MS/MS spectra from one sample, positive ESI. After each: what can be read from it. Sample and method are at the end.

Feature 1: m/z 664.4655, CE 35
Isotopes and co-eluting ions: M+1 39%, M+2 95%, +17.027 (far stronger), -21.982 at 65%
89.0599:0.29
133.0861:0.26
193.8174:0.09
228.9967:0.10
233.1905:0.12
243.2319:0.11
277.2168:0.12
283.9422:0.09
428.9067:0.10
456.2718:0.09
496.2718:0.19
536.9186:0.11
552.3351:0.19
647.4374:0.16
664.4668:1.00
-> Tentative composition C34H66NO11+. This spectrum alone may not be enough to confirm it. Eluted at 0.9 min.
Peak formulas, by exact mass: 89.0599: C4H9O2+ | 133.0861: C6H13O3+ | 233.1905: C16H25O+ | 243.2319: C15H31O2+ | 277.2168: C18H29O2+ | 647.4374: C34H63O11+ loss of NH3 | 664.4668: precursor
Chance of each structure for C34H62O11 [M+NH4]+: Oxtoxynol-10, CC(C)(C)CC(C)(C)c1ccc(OCCOCCOCCOCCOCCOCCOCCOCCOCCOCCO)cc1: 0.15 | CCCCCCCCc1ccc(OCCOCCOCCOCCOCCOCCOCCOCCOCCOCCO)cc1: 0.05 | none of these: 0.80

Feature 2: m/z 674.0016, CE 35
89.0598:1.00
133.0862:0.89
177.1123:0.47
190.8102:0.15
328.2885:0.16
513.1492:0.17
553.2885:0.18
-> Fragments with one fitting formula: 133.0862 C6H13O3+, 89.0598 C4H9O2+. The spectrum may be mixed. Eluted at 0.9 min.

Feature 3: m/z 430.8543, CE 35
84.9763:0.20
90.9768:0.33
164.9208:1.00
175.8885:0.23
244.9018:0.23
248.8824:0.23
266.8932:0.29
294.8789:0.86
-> Likely inorganic or metal-containing ion. Eluted at 0.9 min.

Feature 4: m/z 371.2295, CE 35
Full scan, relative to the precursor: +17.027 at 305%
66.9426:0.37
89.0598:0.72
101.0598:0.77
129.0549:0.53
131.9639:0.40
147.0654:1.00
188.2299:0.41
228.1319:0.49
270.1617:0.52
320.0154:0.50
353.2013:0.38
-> Tentative composition C17H31N4O5+. This spectrum alone may not be enough to confirm it. Eluted at 0.9 min.

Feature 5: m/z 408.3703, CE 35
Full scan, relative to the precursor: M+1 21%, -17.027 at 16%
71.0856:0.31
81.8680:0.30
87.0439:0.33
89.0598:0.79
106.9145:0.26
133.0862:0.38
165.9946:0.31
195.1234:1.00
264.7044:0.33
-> C22H50NO5+; most likely C22H46O5 as [M+NH4]+. No structure assigned. Likely class: Organooxygen compounds. This scan alone may not settle the call. Eluted at 1.0 min.
Peak formulas, by exact mass: 71.0856: C5H11+ | 87.0439: C4H7O2+ | 195.1234: C8H19O5+
Chance of each structure for C22H46O5 [M+NH4]+: 2-[2-[2-(2-tetradecoxyethoxy)ethoxy]ethoxy]ethanol, CCCCCCCCCCCCCCOCCOCCOCCOCCO: 0.24 | none of these: 0.76

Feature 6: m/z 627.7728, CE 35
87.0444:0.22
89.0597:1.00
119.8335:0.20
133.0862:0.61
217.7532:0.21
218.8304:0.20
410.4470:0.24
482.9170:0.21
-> Fragments with one fitting formula: 133.0862 C6H13O3+, 89.0597 C4H9O2+, 87.0444 C4H7O2+. The spectrum may be mixed. Eluted at 1.0 min.

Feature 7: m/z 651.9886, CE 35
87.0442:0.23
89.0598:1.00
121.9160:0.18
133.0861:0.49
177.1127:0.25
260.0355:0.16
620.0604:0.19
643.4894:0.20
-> Fragments with one fitting formula: 133.0861 C6H13O3+, 89.0598 C4H9O2+, 87.0442 C4H7O2+. The spectrum may be mixed. Eluted at 1.0 min.

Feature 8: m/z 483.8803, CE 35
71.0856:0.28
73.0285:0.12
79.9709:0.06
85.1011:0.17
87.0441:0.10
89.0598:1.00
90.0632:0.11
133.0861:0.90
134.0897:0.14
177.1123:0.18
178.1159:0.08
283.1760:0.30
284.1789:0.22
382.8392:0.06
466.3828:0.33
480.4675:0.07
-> Fragments with one fitting formula: 133.0861 C6H13O3+, 89.0598 C4H9O2+, 87.0441 C4H7O2+, 85.1011 C6H13+, 73.0285 C3H5O2+, 71.0856 C5H11+. The spectrum may be mixed. Eluted at 1.0 min.

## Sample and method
Sample origin: Homo sapiens
Mass spectrometer: Obitrap ID-X Tribrid
Run details: decomposition stage: Fresh; time: 2-10 days (fresh, pre-placement); material: tibial bone; method: reversed-phase C18, positive ESI, lipidomics; clinical group: deceased body donor
Data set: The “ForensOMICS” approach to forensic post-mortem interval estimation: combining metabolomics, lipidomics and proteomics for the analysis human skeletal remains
